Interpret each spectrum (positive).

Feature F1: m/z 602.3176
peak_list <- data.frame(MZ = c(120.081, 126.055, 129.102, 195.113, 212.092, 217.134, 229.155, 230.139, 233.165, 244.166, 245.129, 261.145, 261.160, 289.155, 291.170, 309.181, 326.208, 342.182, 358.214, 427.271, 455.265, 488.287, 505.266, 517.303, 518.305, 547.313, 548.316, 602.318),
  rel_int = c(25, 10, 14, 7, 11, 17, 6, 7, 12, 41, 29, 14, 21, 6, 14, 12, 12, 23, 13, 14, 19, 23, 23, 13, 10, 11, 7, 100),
  assignment = c(NA, "C6H8NO2+", NA, "C10H15N2O2+", "C10H14NO4+", "C13H17N2O+", "C11H21N2O3+", "C11H20NO4+", "C14H21N2O+", "C11H22N3O3+", "C14H17N2O2+", "C11H21N2O5+", "C15H21N2O2+", "C16H21N2O3+", "C16H23N2O3+", "C16H25N2O4+", "C16H28N3O4+", "C19H24N3O3+", "C20H28N3O3+", NA, NA, "C25H38N5O5+ loss of C5H6O3", "C25H37N4O7+ loss of C5H7NO", "C27H41N4O6+ loss of C3H3NO2", NA, "C28H43N4O7+ loss of C2HNO", NA, "C30H44N5O8+ precursor"))
Likely formula C30H43N5O8 ([M+H]+, ion C30H44N5O8+). Class: Polypeptides. This scan alone may not settle the call. It comes off at 3.0 min.

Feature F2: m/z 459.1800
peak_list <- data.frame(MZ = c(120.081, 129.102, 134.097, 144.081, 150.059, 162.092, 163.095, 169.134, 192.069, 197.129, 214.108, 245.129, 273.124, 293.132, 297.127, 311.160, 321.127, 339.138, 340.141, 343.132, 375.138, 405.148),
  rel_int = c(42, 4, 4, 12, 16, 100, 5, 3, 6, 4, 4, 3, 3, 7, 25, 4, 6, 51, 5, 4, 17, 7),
  assignment = c(NA, NA, "C9H12N+", "C10H10N+", "C5H12NO2S+", "C10H12NO+", NA, NA, "C7H14NO3S+", NA, NA, NA, NA, "C15H21N2O2S+ loss of C5H10O6", "C14H21N2O3S+ loss of C6H10O5", NA, "C16H21N2O3S+ loss of C4H10O5", "C16H23N2O4S+ loss of C4H8O4", NA, NA, "C19H23N2O4S+ loss of CH8O4", "C20H25N2O5S+ loss of 3 H2O"))
Likely formula C20H30N2O8S ([M+H]+, ion C20H31N2O8S+). It comes off at 3.1 min.

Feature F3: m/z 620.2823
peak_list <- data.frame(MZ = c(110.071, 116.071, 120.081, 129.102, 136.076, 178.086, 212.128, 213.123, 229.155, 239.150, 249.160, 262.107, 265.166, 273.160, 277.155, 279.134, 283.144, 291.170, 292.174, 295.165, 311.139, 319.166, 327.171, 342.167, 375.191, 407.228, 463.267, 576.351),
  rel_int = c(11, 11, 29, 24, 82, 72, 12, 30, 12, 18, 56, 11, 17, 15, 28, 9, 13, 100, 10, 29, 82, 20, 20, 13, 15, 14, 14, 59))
By mass alone: 136.076 C8H10NO+, 116.071 C5H10NO2+, 110.071 C5H8N3+. Commonly read as 136.076 (tyrosine immonium), though other structures fit. It comes off at 3.0 min.

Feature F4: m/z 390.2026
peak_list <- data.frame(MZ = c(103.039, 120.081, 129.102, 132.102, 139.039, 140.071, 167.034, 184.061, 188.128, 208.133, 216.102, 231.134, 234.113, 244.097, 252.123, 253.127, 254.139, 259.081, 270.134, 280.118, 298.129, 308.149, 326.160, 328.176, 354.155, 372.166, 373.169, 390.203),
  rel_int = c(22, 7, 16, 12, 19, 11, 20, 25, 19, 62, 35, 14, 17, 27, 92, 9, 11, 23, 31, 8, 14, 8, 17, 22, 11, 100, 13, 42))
By mass alone: 140.071 C7H10NO2+, 139.039 C7H7O3+, 132.102 C6H14NO2+, 103.039 C4H7O3+. It comes off at 2.9 min.

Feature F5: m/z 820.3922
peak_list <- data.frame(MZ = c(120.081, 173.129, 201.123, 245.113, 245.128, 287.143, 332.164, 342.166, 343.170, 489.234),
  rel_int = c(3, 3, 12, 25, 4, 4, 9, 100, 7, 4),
  assignment = c(NA, NA, "C9H17N2O3+", "C10H17N2O5+", NA, NA, NA, NA, NA, NA))
Best ion formula, uncertain: C38H58N7O11S+. It comes off at 3.0 min.

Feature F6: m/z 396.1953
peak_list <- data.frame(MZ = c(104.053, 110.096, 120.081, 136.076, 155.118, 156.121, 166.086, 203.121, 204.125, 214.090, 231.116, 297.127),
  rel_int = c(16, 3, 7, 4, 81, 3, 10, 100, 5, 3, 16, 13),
  assignment = c("C4H10NS+", NA, NA, "C8H10NO+", "C8H15N2O+", NA, "C9H12NO2+", "C9H19N2OS+ loss of C10H11NO3", NA, NA, NA, "C14H21N2O3S+ loss of C5H9NO"))
Likely Val-Met-Phe, CSCCC(NC(=O)C(N)C(C)C)C(=O)NC(Cc1ccccc1)C(=O)O or a close isomer (C19H29N3O4S, [M+H]+). Class: Polypeptides. It comes off at 2.9 min.
Chance of each structure for C19H29N3O4S [M+H]+: Val-Met-Phe, CSCCC(NC(=O)C(N)C(C)C)C(=O)NC(Cc1ccccc1)C(=O)O: 72% | Met-Val-Phe, CSCCC(N)C(=O)NC(C(=O)NC(Cc1ccccc1)C(=O)O)C(C)C: 4% | none of these: 24%

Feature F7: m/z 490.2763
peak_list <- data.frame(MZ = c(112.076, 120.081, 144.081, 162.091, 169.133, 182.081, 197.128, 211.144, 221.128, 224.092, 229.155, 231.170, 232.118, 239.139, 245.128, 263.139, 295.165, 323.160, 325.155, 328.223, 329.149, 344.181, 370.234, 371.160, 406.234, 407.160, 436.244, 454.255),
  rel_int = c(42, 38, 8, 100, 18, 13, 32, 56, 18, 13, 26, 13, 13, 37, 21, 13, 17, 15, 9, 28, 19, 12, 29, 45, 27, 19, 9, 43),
  assignment = c("C6H10NO+", NA, "C10H10N+", "C10H12NO+", "C9H17N2O+", "C9H12NO3+", "C10H17N2O2+", "C11H19N2O2+", "C12H17N2O2+", "C11H14NO4+", "C11H21N2O3+", "C11H23N2O3+", "C10H18NO5+", "C12H19N2O3+", "C14H17N2O2+", "C14H19N2O3+", "C15H23N2O4+ loss of C7H17NO5", NA, NA, "C16H30N3O4+ loss of C6H10O5", NA, "C15H26N3O6+ loss of C7H14O3", "C18H32N3O5+ loss of C4H8O4", NA, "C21H32N3O5+ loss of CH8O4", NA, "C22H34N3O6+ loss of 3 H2O", "C22H36N3O7+ loss of 2 H2O"))
Best ion formula, uncertain: C22H40N3O9+. It comes off at 2.8 min.

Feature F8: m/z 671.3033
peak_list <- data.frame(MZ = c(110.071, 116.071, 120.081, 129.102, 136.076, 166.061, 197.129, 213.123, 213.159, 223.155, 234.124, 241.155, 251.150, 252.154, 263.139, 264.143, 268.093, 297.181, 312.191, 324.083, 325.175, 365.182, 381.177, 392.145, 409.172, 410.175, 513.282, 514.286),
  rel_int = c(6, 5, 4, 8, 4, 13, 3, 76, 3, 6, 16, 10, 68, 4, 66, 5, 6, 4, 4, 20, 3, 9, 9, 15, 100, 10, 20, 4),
  assignment = c("C5H8N3+", "C5H10NO2+", NA, NA, "C8H10NO+", "C7H8N3O2+", NA, "C10H17N2O3+", NA, NA, "C12H16N3O2+", "C12H21N2O3+", "C12H19N4O2+", NA, "C14H19N2O3+", NA, "C11H14N3O5+", NA, NA, "C13H14N3O7+", NA, NA, NA, "C18H22N3O7+", "C18H25N4O7+", NA, NA, NA))
Best ion formula, uncertain: C32H43N6O10+. It comes off at 2.9 min.

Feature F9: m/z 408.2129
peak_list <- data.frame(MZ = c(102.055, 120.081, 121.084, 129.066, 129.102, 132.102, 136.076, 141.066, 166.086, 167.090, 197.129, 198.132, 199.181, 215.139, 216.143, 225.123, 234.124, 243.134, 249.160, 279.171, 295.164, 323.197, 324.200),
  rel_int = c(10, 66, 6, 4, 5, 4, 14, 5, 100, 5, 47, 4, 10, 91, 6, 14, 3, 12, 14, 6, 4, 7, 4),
  assignment = c("C4H8NO2+", NA, NA, "C5H9N2O2+", NA, "C6H14NO2+", "C8H10NO+", "C6H9N2O2+", "C9H12NO2+", NA, "C10H17N2O2+", NA, "C11H23N2O+", "C10H19N2O3+ loss of C10H11NO3", NA, "C11H17N2O3+ loss of C9H13NO3", NA, "C11H19N2O4+ loss of C9H11NO2", "C14H21N2O2+ loss of C6H9NO4", "C15H23N2O3+ loss of C5H7NO3", NA, "C17H27N2O4+ loss of C3H3NO2", NA))
Tentatively Glu-Leu-Phe, CC(C)CC(NC(=O)C(N)CCC(=O)O)C(=O)NC(Cc1ccccc1)C(=O)O or a related isomer (C20H29N3O6, [M+H]+). It comes off at 2.9 min.
Chance of each structure for C20H29N3O6 [M+H]+: Glu-Leu-Phe, CC(C)CC(NC(=O)C(N)CCC(=O)O)C(=O)NC(Cc1ccccc1)C(=O)O: 27% | none of these: 73%

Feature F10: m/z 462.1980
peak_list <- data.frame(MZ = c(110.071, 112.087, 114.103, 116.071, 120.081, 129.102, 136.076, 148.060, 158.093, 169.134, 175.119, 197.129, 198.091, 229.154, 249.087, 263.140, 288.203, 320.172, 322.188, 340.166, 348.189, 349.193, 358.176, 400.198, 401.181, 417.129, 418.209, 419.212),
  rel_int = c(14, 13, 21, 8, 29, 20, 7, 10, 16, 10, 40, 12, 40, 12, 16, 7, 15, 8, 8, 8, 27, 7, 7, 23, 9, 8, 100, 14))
Mass differences fit CO2 to 418.209. By mass alone: 169.134 C9H17N2O+, 158.093 C6H12N3O2+, 136.076 C8H10NO+, 116.071 C5H10NO2+, 114.103 C5H12N3+, 112.087 C5H10N3+, 110.071 C5H8N3+. Formula candidates: C21H28N5O7+ (96% of fragment height). It comes off at 3.0 min.

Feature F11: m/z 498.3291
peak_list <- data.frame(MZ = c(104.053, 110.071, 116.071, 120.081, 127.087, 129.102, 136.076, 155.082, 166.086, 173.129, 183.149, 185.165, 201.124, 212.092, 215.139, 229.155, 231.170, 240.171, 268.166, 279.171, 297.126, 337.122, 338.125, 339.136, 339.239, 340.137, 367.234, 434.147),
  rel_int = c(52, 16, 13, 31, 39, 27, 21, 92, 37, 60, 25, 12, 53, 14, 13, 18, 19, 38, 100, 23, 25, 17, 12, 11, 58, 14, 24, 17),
  assignment = c(NA, "C5H8N3+", "C5H10NO2+", NA, "C6H11N2O+", NA, "C8H10NO+", "C7H11N2O2+", "C9H12NO2+", "C8H17N2O2+", "C10H19N2O+", "C10H21N2O+", "C9H17N2O3+", NA, "C10H19N2O3+", "C11H21N2O3+", "C11H23N2O3+", "C12H22N3O2+", "C13H22N3O3+", "C15H23N2O3+", NA, NA, NA, NA, "C17H31N4O3+ loss of C7H13NO3", "C14H20N4O6+•", "C18H31N4O4+ loss of C6H13NO2", NA))
Likely formula C24H43N5O6 ([M+H]+, ion C24H44N5O6+). It comes off at 3.2 min.

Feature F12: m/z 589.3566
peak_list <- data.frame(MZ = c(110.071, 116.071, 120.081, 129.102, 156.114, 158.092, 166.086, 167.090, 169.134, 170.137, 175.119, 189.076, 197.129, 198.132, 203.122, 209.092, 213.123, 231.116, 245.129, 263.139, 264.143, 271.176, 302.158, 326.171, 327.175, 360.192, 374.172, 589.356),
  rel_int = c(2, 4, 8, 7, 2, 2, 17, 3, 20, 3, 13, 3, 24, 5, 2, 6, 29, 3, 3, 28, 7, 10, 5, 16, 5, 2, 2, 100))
By mass alone: 169.134 C9H17N2O+, 158.092 C6H12N3O2+, 156.114 C7H14N3O+, 116.071 C5H10NO2+, 110.071 C5H8N3+. Formula candidates: C26H49N6O9+ (93% of fragment height). It comes off at 2.9 min.

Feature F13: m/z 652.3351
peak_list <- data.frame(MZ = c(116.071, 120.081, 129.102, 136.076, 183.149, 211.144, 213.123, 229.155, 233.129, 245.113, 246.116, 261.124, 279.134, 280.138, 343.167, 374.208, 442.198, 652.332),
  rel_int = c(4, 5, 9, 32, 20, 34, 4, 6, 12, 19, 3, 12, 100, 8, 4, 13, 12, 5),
  assignment = c("C5H10NO2+", NA, NA, "C8H10NO+", "C10H19N2O+", "C11H19N2O2+", "C10H17N2O3+", "C11H21N2O3+", "C13H17N2O2+", "C10H17N2O5+", NA, "C14H17N2O3+", "C14H19N2O4+", NA, NA, "C20H28N3O4+", "C23H28N3O6+", "C34H46N5O8+ precursor"))
Tentatively CC(C)CC(N)C(=O)N1CCCC1C(=O)NC(Cc1ccc(O)cc1)C(=O)N1CCCC1C(=O)NC(Cc1ccc(O)cc1)C(=O)O or a related isomer (C34H45N5O8, [M+H]+). It comes off at 3.0 min.
Chance of each structure for C34H45N5O8 [M+H]+: CC(C)CC(N)C(=O)N1CCCC1C(=O)NC(Cc1ccc(O)cc1)C(=O)N1CCCC1C(=O)NC(Cc1ccc(O)cc1)C(=O)O: 24% | CCC(C)C(N)C(=O)N1CCCC1C(=O)NC(Cc1ccc(O)cc1)C(=O)N1CCCC1C(=O)NC(Cc1ccc(O)cc1)C(=O)O (in silico): 4% | none of these: 72%

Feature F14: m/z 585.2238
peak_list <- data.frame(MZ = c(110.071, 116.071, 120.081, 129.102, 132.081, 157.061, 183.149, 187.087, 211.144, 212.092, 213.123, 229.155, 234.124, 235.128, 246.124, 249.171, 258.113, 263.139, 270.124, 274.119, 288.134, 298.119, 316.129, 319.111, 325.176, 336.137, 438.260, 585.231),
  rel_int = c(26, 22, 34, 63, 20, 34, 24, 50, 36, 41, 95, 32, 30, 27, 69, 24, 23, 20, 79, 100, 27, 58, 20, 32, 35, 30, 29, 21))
By mass alone: 157.061 C6H9N2O3+, 132.081 C9H10N+, 116.071 C5H10NO2+, 110.071 C5H8N3+. Commonly read as 110.071 (histidine immonium), though other structures fit. It comes off at 3.0 min.

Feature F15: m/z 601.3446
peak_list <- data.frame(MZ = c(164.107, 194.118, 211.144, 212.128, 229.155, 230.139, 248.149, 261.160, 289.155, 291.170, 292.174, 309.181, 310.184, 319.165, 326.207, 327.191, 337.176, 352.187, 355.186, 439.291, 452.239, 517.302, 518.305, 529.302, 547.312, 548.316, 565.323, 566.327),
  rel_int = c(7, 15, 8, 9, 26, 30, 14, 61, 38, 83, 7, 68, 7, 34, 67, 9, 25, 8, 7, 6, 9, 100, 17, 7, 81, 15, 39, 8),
  assignment = c("C10H14NO+", "C11H16NO2+", "C11H19N2O2+", "C11H18NO3+", "C11H21N2O3+", "C11H20NO4+", "C11H22NO5+", "C15H21N2O2+", "C16H21N2O3+", "C16H23N2O3+", NA, "C16H25N2O4+", NA, "C17H23N2O4+", "C16H28N3O4+", "C16H27N2O5+", "C17H25N2O5+", "C17H26N3O5+", "C17H27N2O6+", "C22H39N4O5+ loss of C6H10O5", "C22H34N3O7+ loss of C6H15NO3", NA, NA, NA, "C28H43N4O7+ loss of 3 H2O", NA, "C28H45N4O8+ loss of 2 H2O", NA))
Likely formula C28H48N4O10 ([M+H]+, ion C28H49N4O10+). It comes off at 2.8 min.

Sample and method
Organism or sample type: Mitsuaria sp. BK037
MS platform: Q Exactive
Medium: R2A
Strain: Mitsuaria sp. BK037
Material: culture supernatant
Extract: methanol-water (1:1)
Method: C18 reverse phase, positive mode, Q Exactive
Study: Populus trees 153 microbial isolates
